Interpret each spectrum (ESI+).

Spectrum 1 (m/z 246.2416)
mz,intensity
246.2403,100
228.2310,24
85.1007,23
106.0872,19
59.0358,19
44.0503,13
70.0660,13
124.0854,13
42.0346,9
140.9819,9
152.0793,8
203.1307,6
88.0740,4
Neutral losses: H2O to 228.2310. Fragments with one fitting formula: 85.1007 C6H13+, 44.0503 C2H6N+, 42.0346 C2H4N+. Retention 6.5 min.

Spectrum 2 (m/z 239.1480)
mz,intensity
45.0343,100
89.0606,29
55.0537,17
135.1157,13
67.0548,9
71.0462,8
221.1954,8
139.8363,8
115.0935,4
[M+H]+ of C10H22O6; best candidate, uncertain: pentaethylene glycol, OCCOCCOCCOCCOCCO. The call may need more than this one scan. (p = 0.52). Retention 1.3 min.
Peaks:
45.0343 = C2H5O+
55.0537 = C4H7+
67.0548 = C5H7+
Candidates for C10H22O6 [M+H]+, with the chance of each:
pentaethylene glycol, OCCOCCOCCOCCOCCO (52%)
other (48%)

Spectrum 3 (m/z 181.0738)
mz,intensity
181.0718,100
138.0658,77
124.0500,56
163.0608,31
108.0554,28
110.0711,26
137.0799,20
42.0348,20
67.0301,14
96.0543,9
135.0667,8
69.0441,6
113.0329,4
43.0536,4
Not annotated. Retention 1.6 min.

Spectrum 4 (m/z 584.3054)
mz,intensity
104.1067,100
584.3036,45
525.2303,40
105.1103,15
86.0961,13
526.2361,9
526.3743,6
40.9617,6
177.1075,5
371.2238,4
Neutral losses: C3H9N to 525.2303. Fragments with one fitting formula: 104.1067 C5H14NO+, 86.0961 C5H12N+. Often a marker: 104.1067 (choline); isomers are possible. Retention 12.2 min.

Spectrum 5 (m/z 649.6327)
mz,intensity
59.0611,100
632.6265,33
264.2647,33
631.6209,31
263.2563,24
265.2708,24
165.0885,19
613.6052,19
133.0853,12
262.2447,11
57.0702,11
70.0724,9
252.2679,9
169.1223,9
Neutral losses: H2O to 631.6209. Fragments with one fitting formula: 169.1223 C10H17O2+, 59.0611 C2H7N2+, 57.0702 C4H9+. Retention 1.0 min.

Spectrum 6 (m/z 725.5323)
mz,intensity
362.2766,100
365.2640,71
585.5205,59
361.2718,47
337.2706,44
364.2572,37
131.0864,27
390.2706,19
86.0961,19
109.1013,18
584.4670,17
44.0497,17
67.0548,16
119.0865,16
Fragments with one fitting formula: 109.1013 C8H13+, 86.0961 C5H12N+, 67.0548 C5H7+, 44.0497 C2H6N+. Often a marker: 86.0961 (leucine or isoleucine immonium); isomers are possible. Retention 5.5 min.

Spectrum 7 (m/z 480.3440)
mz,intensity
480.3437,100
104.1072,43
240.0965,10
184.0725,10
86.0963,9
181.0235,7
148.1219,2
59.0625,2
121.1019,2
Best ion formula, uncertain: C24H51NO6P+. The call may need more than this one scan. (p = 0.61). Retention 10.8 min.
Peaks:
86.0963 = C5H12N+
104.1072 = C5H14NO+
121.1019 = C9H13+
184.0725 = C5H15NO4P+
480.3437 = precursor

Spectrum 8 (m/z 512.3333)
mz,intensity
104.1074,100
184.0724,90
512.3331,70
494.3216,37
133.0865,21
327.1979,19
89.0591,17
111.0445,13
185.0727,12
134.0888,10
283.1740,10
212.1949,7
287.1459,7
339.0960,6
Tentatively the lipid LPC 16:0;O (C24H50NO8P, [M+H]+). (p = 0.92). Retention 16.0 min.
Peaks:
89.0591 = C4H9O2+
104.1074 = C5H14NO+
111.0445 = C6H7O2+
133.0865 = C6H13O3+
184.0724 = C5H15NO4P+
494.3216 = C24H49NO7P+ loss of H2O
512.3331 = precursor

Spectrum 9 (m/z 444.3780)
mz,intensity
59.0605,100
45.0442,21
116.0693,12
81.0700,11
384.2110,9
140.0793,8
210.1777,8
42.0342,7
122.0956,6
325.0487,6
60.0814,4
Fragments with one fitting formula: 122.0956 C8H12N+, 81.0700 C6H9+, 59.0605 C2H7N2+, 42.0342 C2H4N+. Formula candidates: C24H50N3O4+ (56% of fragment height). Retention 13.4 min.

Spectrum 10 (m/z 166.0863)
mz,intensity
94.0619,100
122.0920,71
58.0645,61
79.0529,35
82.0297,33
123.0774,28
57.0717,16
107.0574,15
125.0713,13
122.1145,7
Fragments with one fitting formula: 125.0713 C6H9N2O+, 58.0645 C3H8N+. Retention 15.7 min.

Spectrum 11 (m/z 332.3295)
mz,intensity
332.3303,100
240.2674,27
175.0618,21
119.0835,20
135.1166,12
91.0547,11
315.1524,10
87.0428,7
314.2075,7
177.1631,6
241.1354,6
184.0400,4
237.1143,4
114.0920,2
[M]+ of C23H42N: Benzyl-dimethyl-tetradecylammonium, CCCCCCCCCCCCCC[N+](C)(C)Cc1ccccc1, or an isomer much like it. Retention 1.5 min.

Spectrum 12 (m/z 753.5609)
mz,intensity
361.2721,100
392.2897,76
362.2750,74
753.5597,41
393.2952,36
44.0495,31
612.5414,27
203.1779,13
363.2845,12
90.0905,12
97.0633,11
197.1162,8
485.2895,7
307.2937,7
Neutral losses: C2H8NO4P to 612.5414. Fragments with one fitting formula: 90.0905 C4H12NO+, 44.0495 C2H6N+. Retention 5.2 min.

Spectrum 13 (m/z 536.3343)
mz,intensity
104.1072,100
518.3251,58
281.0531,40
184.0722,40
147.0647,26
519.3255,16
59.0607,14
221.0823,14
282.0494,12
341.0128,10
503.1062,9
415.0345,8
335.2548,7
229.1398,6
Neutral losses: H2O to 518.3251. Fragments with one fitting formula: 104.1072 C5H14NO+, 59.0607 C2H7N2+. Often a marker: 104.1072 (choline); isomers are possible. Retention 15.3 min.

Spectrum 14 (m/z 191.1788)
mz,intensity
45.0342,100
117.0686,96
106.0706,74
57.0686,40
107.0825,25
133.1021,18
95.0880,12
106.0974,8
Unassigned. Retention 1.0 min.

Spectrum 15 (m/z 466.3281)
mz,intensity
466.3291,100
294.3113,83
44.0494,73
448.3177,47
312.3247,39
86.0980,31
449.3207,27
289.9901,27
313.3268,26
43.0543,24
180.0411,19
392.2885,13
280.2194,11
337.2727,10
Best ion formula, uncertain: C23H49NO6P+. The call may need more than this one scan. Retention 15.1 min.

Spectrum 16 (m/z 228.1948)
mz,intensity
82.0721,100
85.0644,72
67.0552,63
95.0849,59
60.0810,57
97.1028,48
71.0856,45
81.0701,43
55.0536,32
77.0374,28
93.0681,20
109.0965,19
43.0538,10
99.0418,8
Composition C13H26NO2+; not identified further. (p = 0.95). Retention 13.9 min.
Peaks:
43.0538 = C3H7+
55.0536 = C4H7+
60.0810 = C3H10N+
71.0856 = C5H11+
77.0374 = C6H5+
81.0701 = C6H9+
85.0644 = C5H9O+
95.0849 = C7H11+

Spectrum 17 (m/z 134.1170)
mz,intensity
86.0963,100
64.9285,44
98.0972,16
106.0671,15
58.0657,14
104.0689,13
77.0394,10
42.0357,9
Best ion formula, uncertain: C6H16NO2+. The call may need more than this one scan. (p = 0.84). Retention 13.5 min.
Peaks:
58.0657 = C3H8N+ loss of C3H8O2
86.0963 = C5H12N+ loss of CH4O2
98.0972 = C6H12N+ loss of 2 H2O

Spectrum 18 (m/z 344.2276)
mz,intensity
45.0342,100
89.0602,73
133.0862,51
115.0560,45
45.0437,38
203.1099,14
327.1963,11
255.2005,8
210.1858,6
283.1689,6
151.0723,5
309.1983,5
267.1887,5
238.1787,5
Best ion formula, uncertain: C14H34NO8+. The call may need more than this one scan. (p = 0.53). Retention 3.1 min.
Peaks:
45.0342 = C2H5O+
89.0602 = C4H9O2+
133.0862 = C6H13O3+
210.1858 = C13H24NO+
Candidates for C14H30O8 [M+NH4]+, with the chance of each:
heptaethylene glycol, OCCOCCOCCOCCOCCOCCOCCO (42%)
other (58%)

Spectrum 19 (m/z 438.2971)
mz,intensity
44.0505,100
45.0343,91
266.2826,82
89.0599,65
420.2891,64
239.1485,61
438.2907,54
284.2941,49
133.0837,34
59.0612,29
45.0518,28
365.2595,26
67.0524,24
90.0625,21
Fragments with one fitting formula: 89.0599 C4H9O2+, 59.0612 C2H7N2+, 45.0343 C2H5O+. Often a marker: 89.0599 (polyethylene glycol unit); isomers are possible. Retention 15.6 min.

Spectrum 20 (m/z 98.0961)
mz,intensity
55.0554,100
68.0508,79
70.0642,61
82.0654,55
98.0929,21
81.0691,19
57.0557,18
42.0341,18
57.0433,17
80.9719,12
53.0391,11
Best ion formula, uncertain: C6H12N+. The call may need more than this one scan. Retention 15.7 min.

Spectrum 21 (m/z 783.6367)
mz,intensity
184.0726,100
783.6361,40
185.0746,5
Ion C45H88N2O6P+, likely [M+H]+ of C45H87N2O6P; structure open. Class: Sphingolipids. (p = 0.72). Retention 10.1 min.
Peaks:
184.0726 = C5H15NO4P+
783.6361 = precursor

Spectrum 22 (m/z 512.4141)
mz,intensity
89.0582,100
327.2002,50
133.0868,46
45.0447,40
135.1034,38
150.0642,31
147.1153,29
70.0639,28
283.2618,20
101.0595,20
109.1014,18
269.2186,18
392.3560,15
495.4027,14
Best ion formula, uncertain: C26H58NO8+. Some main peaks are unassigned, so the spectrum may be mixed. Retention 1.5 min.

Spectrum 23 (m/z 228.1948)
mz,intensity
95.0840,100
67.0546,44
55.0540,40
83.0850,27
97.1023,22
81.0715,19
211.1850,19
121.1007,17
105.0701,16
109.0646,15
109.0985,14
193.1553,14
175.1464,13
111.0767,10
Composition C13H26NO2+; not identified further. A better scan would help confirm this. Retention 9.2 min.

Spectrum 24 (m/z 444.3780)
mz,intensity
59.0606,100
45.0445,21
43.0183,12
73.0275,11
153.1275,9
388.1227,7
Formula candidates: C24H50N3O4+ (80% of fragment height). The first would be C24H49N3O4 as [M+H]+. Assuming C24H50N3O4+: peaks explained: 153.1275 C10H17O+, 73.0275 C3H5O2+, 59.0606 C2H7N2+, 43.0183 C2H3O+. Retention 14.1 min.

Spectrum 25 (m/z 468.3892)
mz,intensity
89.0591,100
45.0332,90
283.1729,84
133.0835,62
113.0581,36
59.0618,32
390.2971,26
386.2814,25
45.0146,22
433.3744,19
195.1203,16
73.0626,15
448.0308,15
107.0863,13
Best ion formula, uncertain: C24H54NO7+. (p = 0.58). Retention 1.5 min.
Peaks:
45.0332 = C2H5O+
283.1729 = C12H27O7+
Candidates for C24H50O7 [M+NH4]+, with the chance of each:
Hexaethylene glycol monododecyl ether, CCCCCCCCCCCCOCCOCCOCCOCCOCCOCCO (29%)
other (71%)

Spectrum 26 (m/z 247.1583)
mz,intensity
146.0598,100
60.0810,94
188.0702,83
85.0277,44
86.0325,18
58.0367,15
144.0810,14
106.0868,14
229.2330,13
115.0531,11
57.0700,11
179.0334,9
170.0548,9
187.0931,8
Fragments with one fitting formula: 60.0810 C3H10N+, 57.0700 C4H9+. Retention 8.3 min.

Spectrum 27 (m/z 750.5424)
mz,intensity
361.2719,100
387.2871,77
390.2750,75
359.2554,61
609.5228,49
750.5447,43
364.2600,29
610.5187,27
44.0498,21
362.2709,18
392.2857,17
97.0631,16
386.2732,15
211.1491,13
Ion C43H77NO7P+, likely [M+H]+ of C43H76NO7P; structure open. Class: Glycerophospholipids. (p = 0.97). Retention 5.3 min.
Peaks:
44.0498 = C2H6N+
359.2554 = C23H35O3+
361.2719 = C23H37O3+
364.2600 = C18H39NO4P+
387.2871 = C25H39O3+
390.2750 = C20H41NO4P+
609.5228 = C41H69O3+
750.5447 = precursor

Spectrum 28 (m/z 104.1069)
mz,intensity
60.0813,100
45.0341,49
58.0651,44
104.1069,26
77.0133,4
[M]+ of C5H14NO; probably Choline, C[N+](C)(C)CCO or a near isomer. Class: Organonitrogen compounds. (p = 0.88). Retention 11.8 min.
Peaks:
45.0341 = C2H5O+ loss of C3H9N
58.0651 = C3H8N+ loss of C2H6O
60.0813 = C3H10N+ loss of C2H4O
104.1069 = precursor
Candidates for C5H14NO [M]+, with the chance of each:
Choline, C[N+](C)(C)CCO (47%)
other (53%)

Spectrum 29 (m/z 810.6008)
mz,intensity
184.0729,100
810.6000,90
Likely the lipid PC 38:4 (C46H84NO8P, [M+H]+). (p = 0.83). Retention 3.6 min.
Peaks:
184.0729 = C5H15NO4P+
810.6000 = precursor

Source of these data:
Species: Homo sapiens
Instrument: 6545 Q-TOF LC/MS
Dataset: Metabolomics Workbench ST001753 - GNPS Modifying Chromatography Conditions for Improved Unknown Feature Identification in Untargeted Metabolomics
Tags: GNPS
